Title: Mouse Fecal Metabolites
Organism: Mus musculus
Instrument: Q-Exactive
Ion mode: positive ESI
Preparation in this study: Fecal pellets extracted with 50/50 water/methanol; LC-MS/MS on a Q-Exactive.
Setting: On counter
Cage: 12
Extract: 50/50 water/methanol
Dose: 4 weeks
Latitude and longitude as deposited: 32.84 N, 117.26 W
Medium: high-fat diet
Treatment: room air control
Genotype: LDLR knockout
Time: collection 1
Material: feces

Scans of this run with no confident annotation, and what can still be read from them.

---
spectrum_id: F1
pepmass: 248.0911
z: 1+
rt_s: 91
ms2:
  70.065: 10  # C4H8N+
  72.081: 8
  84.045: 5  # C4H6NO+
  84.081: 23  # C5H10N+
  85.028: 10  # C4H5O2+
  86.097: 19
  107.050: 4  # C7H7O+
  110.072: 6
  112.113: 4
  119.049: 8  # C8H7O+
  120.082: 10
  121.077: 7
  123.044: 23  # C7H7O2+
  130.088: 5
  132.081: 13  # C9H10N+
  144.083: 6
  146.062: 7
  147.044: 14  # C9H7O2+
  155.118: 12
  156.081: 35  # C11H10N+
  157.084: 12
  165.055: 18  # C9H9O3+
  174.094: 8
  175.097: 5
  178.086: 10  # C10H12NO2+
  188.073: 7
  200.073: 6
  202.086: 100  # C12H12NO2+
  203.090: 19
  230.085: 6
  231.087: 4
  232.060: 9  # C12H10NO4+
Annotation: Ion C13H14NO4+, likely [M+H]+ of C13H13NO4; structure open. Confidence 0.81.
Structure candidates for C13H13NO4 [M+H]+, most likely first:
- 2-(but-2-ynoylamino)-3-(4-hydroxyphenyl)propanoic acid, CC#CC(=O)NC(Cc1ccc(O)cc1)C(=O)O 40%
- other 60%

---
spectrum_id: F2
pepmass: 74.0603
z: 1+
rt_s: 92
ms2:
  56.050: 69  # C3H6N+
  56.965: 10
  57.034: 36  # C3H5O+
  59.522: 8
  71.029: 8
  74.060: 100  # precursor
Annotation: Ion C3H8NO+, likely [M+H]+ of C3H7NO; structure open. Confidence 0.99.
Structure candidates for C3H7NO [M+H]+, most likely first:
- Aminoacetone, CC(=O)CN 27%
- Propanamide, CCC(N)=O 4%
- 3-Aminopropanal, NCCC=O 3%
- other 66%

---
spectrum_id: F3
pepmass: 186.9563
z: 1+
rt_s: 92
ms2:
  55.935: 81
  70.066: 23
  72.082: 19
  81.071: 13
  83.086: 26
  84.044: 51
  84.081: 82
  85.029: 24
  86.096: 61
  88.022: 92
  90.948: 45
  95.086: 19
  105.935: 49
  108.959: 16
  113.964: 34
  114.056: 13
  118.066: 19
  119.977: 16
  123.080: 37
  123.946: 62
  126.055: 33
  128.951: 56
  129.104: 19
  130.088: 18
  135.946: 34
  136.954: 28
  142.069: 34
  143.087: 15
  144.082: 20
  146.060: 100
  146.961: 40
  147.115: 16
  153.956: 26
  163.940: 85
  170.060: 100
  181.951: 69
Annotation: Probably not a sample metabolite as such: iron adduct ion, FeC4H5NO4+. Confidence 0.97.

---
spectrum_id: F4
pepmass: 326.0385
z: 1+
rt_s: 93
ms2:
  70.065: 74  # C4H8N+
  72.082: 19
  74.061: 10  # C3H8NO+
  84.045: 16  # C4H6NO+
  84.081: 62
  86.096: 46
  110.072: 24  # C5H8N3+
  114.066: 21  # C4H8N3O+
  116.071: 41
  120.082: 17
  127.039: 25  # C6H7O3+
  128.072: 5
  129.103: 6
  130.088: 18
  132.067: 12
  136.077: 6
  156.078: 11
  183.151: 9
  201.077: 11  # C10H9N4O+
  209.132: 14
  211.147: 13
  213.123: 23
  227.142: 10
  232.032: 17
  233.037: 39
  234.045: 13  # C9H8N5OS+
  246.044: 22  # C10H8N5OS+
  260.024: 20  # C10H6N5O2S+
  261.031: 29
  280.004: 7
  280.035: 6
  282.185: 11
  295.022: 6
  308.026: 60  # C11H10N5O2S2+
  309.033: 16
  326.037: 100  # precursor
Annotation: Likely Urothion, CSc1c(C(O)CO)sc2nc3nc(N)[nH]c(=O)c3nc12 (C11H11N5O3S2, [M+H]+). Confidence 0.72.
Structure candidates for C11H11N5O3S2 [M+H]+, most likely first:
- Urothion, CSc1c(C(O)CO)sc2nc3nc(N)[nH]c(=O)c3nc12 72%
- other 28%

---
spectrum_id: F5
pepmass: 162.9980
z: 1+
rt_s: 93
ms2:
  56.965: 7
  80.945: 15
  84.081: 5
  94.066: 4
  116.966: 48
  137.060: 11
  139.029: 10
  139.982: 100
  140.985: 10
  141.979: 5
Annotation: Reads as inorganic or metal-containing ion. Confidence 0.80.

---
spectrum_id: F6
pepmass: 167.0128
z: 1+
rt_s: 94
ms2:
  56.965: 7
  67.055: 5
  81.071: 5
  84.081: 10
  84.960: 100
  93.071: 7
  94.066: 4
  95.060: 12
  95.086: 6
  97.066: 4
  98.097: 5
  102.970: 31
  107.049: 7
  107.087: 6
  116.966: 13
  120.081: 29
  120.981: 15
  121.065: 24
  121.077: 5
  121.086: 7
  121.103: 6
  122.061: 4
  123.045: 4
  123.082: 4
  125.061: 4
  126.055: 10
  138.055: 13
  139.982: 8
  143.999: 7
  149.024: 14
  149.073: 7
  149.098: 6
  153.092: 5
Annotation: Probably not a sample metabolite as such: calcium adduct ion, CaC5H7N2O2+. A better scan would help confirm this. Confidence 0.87.

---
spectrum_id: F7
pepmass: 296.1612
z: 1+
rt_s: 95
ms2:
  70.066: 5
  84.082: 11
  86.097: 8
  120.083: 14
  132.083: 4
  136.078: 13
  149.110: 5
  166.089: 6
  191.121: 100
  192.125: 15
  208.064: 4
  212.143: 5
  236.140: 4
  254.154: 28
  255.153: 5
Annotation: Ion formula C14H22N3O4+; adduct and structure open. A better scan would help confirm this. Much of the strong signal is not assigned to this ion.

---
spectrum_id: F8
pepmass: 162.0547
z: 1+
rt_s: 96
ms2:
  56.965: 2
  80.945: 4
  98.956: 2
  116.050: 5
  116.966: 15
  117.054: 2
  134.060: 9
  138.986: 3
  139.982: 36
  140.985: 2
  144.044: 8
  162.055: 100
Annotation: Ion formula C9H8NO2+; adduct and structure open. Possibly formed in the source.

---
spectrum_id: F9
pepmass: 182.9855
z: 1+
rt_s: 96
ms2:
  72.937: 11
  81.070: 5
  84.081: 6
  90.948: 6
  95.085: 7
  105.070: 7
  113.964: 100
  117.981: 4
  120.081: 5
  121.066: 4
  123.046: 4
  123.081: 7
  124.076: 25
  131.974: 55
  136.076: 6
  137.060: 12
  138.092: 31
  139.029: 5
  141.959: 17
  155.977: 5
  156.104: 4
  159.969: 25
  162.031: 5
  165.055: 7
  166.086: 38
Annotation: Probably not a sample metabolite as such: iron adduct ion, FeC5H7N2O2+. A better scan would help confirm this. Confidence 0.93.

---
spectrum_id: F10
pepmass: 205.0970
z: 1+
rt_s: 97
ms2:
  70.066: 7  # C4H8N+
  84.081: 22  # C5H10N+
  86.097: 7
  91.055: 6  # C7H7+
  93.071: 7  # C7H9+
  105.070: 8  # C8H9+
  117.071: 7  # C9H9+
  118.066: 7  # C8H8N+ (piece *c1c[nH]c2ccccc12)
  119.086: 10  # C9H11+
  121.065: 11  # C8H9O+
  123.080: 16  # C8H11O+
  132.045: 15  # C8H6NO+
  132.082: 6  # C9H10N+ (piece *Cc1c[nH]c2ccccc12)
  134.060: 8  # C8H8NO+
  144.083: 12
  146.060: 83  # C9H8NO+
  147.064: 8
  147.081: 13  # C10H11O+
  149.043: 6
  151.027: 6
  151.076: 8  # C9H11O2+
  153.026: 9
  159.094: 8
  160.039: 31  # C9H6NO2+
  161.049: 26
  161.061: 18
  162.031: 28
  162.055: 26  # C9H8NO2+
  164.034: 13
  178.050: 27
  179.073: 6
  188.035: 18
  188.071: 100  # C11H10NO2+
  189.057: 10
  189.077: 18
  205.101: 6
Annotation: Likely Tryptophan, NC(Cc1c[nH]c2ccccc12)C(=O)O (C11H12N2O2, [M+H]+). Confidence 0.80.
Structure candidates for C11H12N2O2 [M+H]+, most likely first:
- Tryptophan, NC(Cc1c[nH]c2ccccc12)C(=O)O 80%
- 2-(1H-indol-3-ylmethylamino)acetic acid, O=C(O)CNCc1c[nH]c2ccccc12 3%
- other 17%

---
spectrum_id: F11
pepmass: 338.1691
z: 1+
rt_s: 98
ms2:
  70.065: 90  # C4H8N+
  72.081: 50  # C4H10N+
  74.061: 17  # C3H8NO+
  84.045: 23  # C4H6NO+
  84.081: 100  # C5H10N+
  86.096: 92  # C5H12N+
  100.076: 46  # C5H10NO+
  110.060: 33  # C6H8NO+
  110.072: 20
  116.071: 40  # C5H10NO2+
  120.082: 76
  128.072: 18
  129.104: 22
  130.086: 35  # C6H12NO2+
  132.103: 13  # C6H14NO2+
  136.076: 41  # C8H10NO+
  140.071: 18  # C7H10NO2+
  145.099: 23
  146.062: 15
  148.112: 34  # C10H14N+
  150.057: 26
  154.088: 20
  156.078: 14
  162.055: 29  # C9H8NO2+
  164.070: 81  # C9H10NO2+
  166.088: 15
  173.095: 18
  180.077: 77  # C8H10N3O2+
  182.084: 96
  191.121: 16
  234.124: 84  # C12H16N3O2+
  235.130: 25  # C9H19N2O5+
  302.106: 14
  320.120: 19
  321.149: 14
  338.171: 19  # precursor
Annotation: Ion C16H24N3O5+, likely [M+H]+ of C16H23N3O5; structure open. Confidence 0.90.

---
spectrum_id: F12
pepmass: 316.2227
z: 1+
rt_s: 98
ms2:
  70.065: 15  # C4H8N+
  72.081: 100  # C4H10N+
  84.081: 13  # C5H10N+
  86.096: 32  # C5H12N+
  102.091: 18  # C5H12NO+
  116.071: 12  # C5H10NO2+
  123.117: 4  # C9H15+
  159.113: 4  # C7H15N2O2+
  171.149: 69  # C9H19N2O+
  172.153: 8
  173.129: 11  # C8H17N2O2+
  199.144: 32  # C10H19N2O2+
  199.181: 6  # C11H23N2O+
  200.148: 4
  217.155: 7  # C10H21N2O3+
  299.102: 5
Annotation: [M+H]+ of C15H29N3O4; a weak lead is CC(C)C(N)C(=O)NC(C(=O)NC(C(=O)O)C(C)C)C(C)C or something close to it. Likely class: Polypeptides. Confidence 0.70.
Structure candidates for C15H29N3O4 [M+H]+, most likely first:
- CC(C)C(N)C(=O)NC(C(=O)NC(C(=O)O)C(C)C)C(C)C 70%
- other 30%

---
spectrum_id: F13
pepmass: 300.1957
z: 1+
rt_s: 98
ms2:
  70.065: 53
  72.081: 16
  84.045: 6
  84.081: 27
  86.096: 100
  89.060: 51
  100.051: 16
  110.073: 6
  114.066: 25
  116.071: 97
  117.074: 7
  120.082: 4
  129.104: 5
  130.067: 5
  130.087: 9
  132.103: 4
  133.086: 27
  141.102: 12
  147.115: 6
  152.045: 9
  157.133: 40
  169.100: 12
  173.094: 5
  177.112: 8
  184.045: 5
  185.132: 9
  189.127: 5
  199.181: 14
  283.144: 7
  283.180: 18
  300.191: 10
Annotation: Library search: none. No formula scored well. Low-mass fragments fit 116.071 C5H10NO2+, 89.060 C4H9O2+, 86.096 C5H12N+, 84.081 C5H10N+, 84.045 C4H6NO+, 72.081 C4H10N+, 70.065 C4H8N+.

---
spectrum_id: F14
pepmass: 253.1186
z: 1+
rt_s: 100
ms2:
  57.071: 9  # C4H9+
  60.045: 8  # C2H6NO+
  69.071: 14  # C5H9+
  70.065: 62  # C4H8N+
  72.081: 36  # C4H10N+
  79.055: 15  # C6H7+
  81.070: 17  # C6H9+
  84.081: 99  # C5H10N+
  86.096: 46  # C5H12N+
  105.070: 13  # C8H9+
  107.050: 20  # C7H7O+
  107.086: 11  # C8H11+
  109.066: 22  # C7H9O+
  110.071: 33
  116.072: 25  # C5H10NO2+
  120.081: 42  # C8H10N+
  121.066: 21  # C8H9O+
  125.061: 9
  127.040: 9  # C6H7O3+
  130.087: 14  # C6H12NO2+
  134.098: 16
  135.082: 9  # C9H11O+
  136.077: 28
  148.114: 8
  149.097: 14  # C10H13O+
  153.042: 18
  153.057: 39
  162.055: 100  # C9H8NO2+
  163.061: 8
  190.053: 50
  191.121: 16
  208.060: 87  # C10H10NO4+
  208.099: 9
  210.163: 21
  236.055: 28
  253.119: 26  # precursor
Annotation: Best ion formula, uncertain: C12H17N2O4+. Confidence 0.57.

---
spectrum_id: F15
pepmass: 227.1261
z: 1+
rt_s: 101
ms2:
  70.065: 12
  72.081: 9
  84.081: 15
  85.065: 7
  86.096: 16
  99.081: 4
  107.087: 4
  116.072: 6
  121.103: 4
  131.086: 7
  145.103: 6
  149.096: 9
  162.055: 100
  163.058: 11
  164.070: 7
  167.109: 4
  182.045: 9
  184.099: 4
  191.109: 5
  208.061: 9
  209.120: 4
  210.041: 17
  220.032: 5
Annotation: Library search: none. No formula scored well. Low-mass fragments fit 86.096 C5H12N+, 84.081 C5H10N+, 72.081 C4H10N+, 70.065 C4H8N+.

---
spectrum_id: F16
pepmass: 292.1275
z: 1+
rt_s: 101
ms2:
  60.045: 21  # C2H6NO+
  69.070: 7  # C5H9+
  70.029: 6  # C3H4NO+
  70.065: 71  # C4H8N+
  72.081: 33  # C4H10N+
  84.045: 15  # C4H6NO+
  84.081: 99  # C5H10N+
  86.061: 7  # C4H8NO+
  86.096: 100  # C5H12N+
  88.040: 6  # C3H6NO2+
  102.056: 6  # C4H8NO2+
  107.050: 7  # C7H7O+
  110.073: 16
  114.067: 19
  115.051: 11  # C4H7N2O2+
  116.071: 31  # C5H10NO2+
  120.082: 18
  128.072: 12  # C6H10NO2+
  129.104: 22
  130.067: 13
  130.086: 39  # C6H12NO2+
  132.081: 22  # C9H10N+
  136.077: 15
  144.082: 12
  146.062: 7
  162.056: 11  # C9H8NO2+
  164.145: 15
  178.087: 8  # C10H12NO2+
  188.071: 87  # C11H10NO2+
  193.140: 7
  205.097: 44  # C11H13N2O2+
  264.017: 26
  270.039: 17
  282.027: 59
  283.033: 11
  292.131: 29  # precursor
Annotation: Likely NC(CO)C(=O)NC(Cc1c[nH]c2ccccc12)C(=O)O or a close isomer (C14H17N3O4, [M+H]+). Likely class: Carboxylic acids and derivatives. Confidence 0.70.
Structure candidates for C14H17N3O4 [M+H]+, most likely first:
- NC(CO)C(=O)NC(Cc1c[nH]c2ccccc12)C(=O)O 70%
- other 30%
